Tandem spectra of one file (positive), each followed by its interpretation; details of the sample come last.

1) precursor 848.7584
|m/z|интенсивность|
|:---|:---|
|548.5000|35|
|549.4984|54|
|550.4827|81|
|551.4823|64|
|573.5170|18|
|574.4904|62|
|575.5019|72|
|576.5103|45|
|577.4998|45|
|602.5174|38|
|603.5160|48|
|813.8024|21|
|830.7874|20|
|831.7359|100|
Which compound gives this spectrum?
Ion formula probably C53H100NO6+. What was isolated is the M+2 isotope of that ion. Observed at 27.1 min.

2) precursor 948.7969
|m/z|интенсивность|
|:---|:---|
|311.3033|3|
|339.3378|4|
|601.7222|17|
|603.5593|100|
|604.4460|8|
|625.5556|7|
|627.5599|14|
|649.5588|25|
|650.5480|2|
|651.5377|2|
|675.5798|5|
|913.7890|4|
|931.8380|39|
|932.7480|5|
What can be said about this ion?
Ion formula probably C61H106NO6+. A better scan would help confirm this. Observed at 27.2 min.
Peak assignments: 627.5599 C41H73NO3+•; 625.5556 C42H73O3+; 603.5593 C39H73NO3+•

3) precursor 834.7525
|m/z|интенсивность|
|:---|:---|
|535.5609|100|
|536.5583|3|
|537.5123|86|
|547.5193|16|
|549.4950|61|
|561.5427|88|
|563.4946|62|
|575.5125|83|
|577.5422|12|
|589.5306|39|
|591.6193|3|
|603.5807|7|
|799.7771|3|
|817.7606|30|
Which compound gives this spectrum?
Composition C52H100NO6+; not identified further. Observed at 27.3 min.

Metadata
Organism: Homo sapiens
This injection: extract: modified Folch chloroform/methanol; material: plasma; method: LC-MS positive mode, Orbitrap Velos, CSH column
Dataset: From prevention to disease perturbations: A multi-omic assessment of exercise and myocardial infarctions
